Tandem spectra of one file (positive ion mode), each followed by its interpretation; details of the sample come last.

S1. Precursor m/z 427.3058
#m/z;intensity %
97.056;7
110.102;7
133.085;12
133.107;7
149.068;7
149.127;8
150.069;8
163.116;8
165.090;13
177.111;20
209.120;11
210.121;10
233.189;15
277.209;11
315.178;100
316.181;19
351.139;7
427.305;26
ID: [M+H]+ of C24H42O6; best candidate, uncertain: CC(C)(C)CC(C)(C)c1ccc(OCCOCCOCCOCCOCCO)cc1. Class: Benzene and substituted derivatives. This scan alone may not settle the call. RT 332 s.
Peaks:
165.090: C10H13O2+
233.189: C16H25O+
315.178: C16H27O6+
427.305: C24H43O6+ precursor
Possible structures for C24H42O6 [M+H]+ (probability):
CC(C)(C)CC(C)(C)c1ccc(OCCOCCOCCOCCOCCO)cc1: 0.64
not listed: 0.36

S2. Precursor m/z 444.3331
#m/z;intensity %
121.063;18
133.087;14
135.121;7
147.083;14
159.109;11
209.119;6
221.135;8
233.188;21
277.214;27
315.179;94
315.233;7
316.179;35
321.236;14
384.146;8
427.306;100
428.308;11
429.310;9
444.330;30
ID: The ion is C24H46NO6+. Class: Benzene and substituted derivatives. This scan alone may not settle the call. RT 333 s.
Peaks:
121.063: C8H9O+
221.135: C17H17+
233.188: C16H25O+
315.179: C16H27O6+
315.233: C21H31O2+
316.179: C15H26NO6+
427.306: C24H43O6+
444.330: C24H46NO6+ precursor

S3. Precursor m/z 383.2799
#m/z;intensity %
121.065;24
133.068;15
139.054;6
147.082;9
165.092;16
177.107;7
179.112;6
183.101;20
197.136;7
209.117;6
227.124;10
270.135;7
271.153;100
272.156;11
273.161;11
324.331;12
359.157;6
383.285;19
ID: Tentative composition C22H39O5+. RT 333 s.
Peaks:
121.065: C8H9O+
139.054: C11H7+
147.082: C10H11O+
165.092: C10H13O2+
183.101: C10H15O3+
209.117: C12H17O3+
271.153: C14H23O5+

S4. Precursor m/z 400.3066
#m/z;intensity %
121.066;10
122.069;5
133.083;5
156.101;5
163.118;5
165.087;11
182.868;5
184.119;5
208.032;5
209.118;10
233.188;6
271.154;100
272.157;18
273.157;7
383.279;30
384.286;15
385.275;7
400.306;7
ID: Tentative composition C22H42NO5+. RT 335 s.
Peaks:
121.066: C8H9O+
156.101: C8H14NO2+
209.118: C12H17O3+
271.154: C14H23O5+
383.279: C22H39O5+
400.306: C22H42NO5+ precursor

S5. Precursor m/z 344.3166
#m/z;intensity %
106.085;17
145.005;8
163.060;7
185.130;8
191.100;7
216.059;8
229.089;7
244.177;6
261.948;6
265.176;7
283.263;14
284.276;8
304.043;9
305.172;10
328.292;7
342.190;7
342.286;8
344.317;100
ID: Tentative composition C20H42NO3+. RT 335 s.

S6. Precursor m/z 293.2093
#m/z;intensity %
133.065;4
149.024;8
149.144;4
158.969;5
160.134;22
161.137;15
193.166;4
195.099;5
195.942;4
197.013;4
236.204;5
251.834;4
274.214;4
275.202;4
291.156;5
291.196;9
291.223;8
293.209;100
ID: Tentative composition C18H29O3+. This scan alone may not settle the call. RT 339 s.

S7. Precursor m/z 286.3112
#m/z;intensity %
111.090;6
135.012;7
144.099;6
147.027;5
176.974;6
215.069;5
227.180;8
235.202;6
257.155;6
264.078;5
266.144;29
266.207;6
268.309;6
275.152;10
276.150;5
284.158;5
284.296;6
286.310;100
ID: The ion is C18H40NO+. This scan alone may not settle the call. RT 363 s.

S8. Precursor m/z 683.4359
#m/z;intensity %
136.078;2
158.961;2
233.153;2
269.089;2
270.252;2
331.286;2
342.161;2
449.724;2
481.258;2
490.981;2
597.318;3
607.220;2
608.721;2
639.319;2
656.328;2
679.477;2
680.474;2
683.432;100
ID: Tentative composition C35H64NaO11+. Another ion of the same compound would help confirm this. RT 376 s.

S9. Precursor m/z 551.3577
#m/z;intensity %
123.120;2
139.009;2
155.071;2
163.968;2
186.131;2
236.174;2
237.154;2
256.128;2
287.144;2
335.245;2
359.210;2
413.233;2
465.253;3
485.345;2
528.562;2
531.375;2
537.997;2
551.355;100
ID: Tentative composition C29H52NaO8+. Another ion of the same compound would help confirm this. RT 381 s.

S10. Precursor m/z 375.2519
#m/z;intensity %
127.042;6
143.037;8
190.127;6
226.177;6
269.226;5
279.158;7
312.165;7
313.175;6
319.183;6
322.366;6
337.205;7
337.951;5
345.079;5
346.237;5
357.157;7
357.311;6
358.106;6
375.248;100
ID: Tentative composition C21H36NaO4+. Another ion of the same compound would help confirm this. RT 383 s.

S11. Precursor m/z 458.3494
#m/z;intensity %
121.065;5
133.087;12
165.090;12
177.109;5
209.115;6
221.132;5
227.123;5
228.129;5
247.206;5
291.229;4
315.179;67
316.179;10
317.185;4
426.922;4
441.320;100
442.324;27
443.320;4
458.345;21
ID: [M+NH4]+ of C25H44O6; a weak lead is CCCCCCC(C)(C)c1ccc(OCCOCCOCCOCCOCCO)cc1 or something close to it. Class: Benzene and substituted derivatives. RT 383 s.
Peaks:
121.065: C8H9O+
165.090: C10H13O2+
209.115: C12H17O3+
221.132: C17H17+
247.206: C17H27O+
315.179: C16H27O6+
441.320: C25H45O6+
458.345: C25H48NO6+ precursor
Possible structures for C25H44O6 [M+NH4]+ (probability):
CCCCCCC(C)(C)c1ccc(OCCOCCOCCOCCOCCO)cc1: 0.42
CCCCCCCCCc1ccc(OCCOCCOCCOCCOCCO)cc1: 0.06
CCCCCC(C)(CC)c1ccc(OCCOCCOCCOCCOCCO)cc1: 0.04
not listed: 0.48

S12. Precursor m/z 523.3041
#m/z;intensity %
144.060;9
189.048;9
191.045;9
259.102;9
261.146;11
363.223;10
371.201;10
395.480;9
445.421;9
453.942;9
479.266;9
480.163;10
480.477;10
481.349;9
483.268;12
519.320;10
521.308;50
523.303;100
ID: Tentative composition C27H48KO7+. Another ion of the same compound would help confirm this. RT 385 s.

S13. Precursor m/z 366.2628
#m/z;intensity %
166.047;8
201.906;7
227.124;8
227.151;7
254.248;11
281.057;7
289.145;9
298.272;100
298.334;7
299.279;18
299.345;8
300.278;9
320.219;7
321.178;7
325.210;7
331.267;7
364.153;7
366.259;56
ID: Tentative composition C19H37NNaO4+. Another ion of the same compound would help confirm this. RT 386 s.
Peaks:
166.047: C6H9NNaO3+
227.124: C10H20NaO4+
254.248: C16H32NO+
298.272: C18H36NO2+
320.219: C17H31NNaO3+
366.259: C19H37NNaO4+ precursor

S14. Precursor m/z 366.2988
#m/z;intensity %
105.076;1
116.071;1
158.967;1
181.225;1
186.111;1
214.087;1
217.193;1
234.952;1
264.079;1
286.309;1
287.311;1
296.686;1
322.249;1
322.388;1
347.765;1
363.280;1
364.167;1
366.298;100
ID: Tentative composition C20H41NNaO3+. Another ion of the same compound would help confirm this. RT 408 s.

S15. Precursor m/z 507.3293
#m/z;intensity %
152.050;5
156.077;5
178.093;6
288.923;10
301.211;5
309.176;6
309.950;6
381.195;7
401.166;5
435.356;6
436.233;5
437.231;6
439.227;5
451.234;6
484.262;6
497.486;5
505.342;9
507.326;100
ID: Tentative composition C27H48NaO7+. Another ion of the same compound would help confirm this. RT 419 s.

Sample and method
Organism or sample type: Cyanobacteria
Mass spectrometer: maXis
Study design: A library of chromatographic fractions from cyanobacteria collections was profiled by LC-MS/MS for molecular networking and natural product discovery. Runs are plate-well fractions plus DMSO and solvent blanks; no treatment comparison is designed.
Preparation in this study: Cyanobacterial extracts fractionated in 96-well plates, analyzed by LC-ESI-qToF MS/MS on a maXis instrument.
Method: LC-ESI-qToF MS/MS, maXis
Project: Cyanobacteria
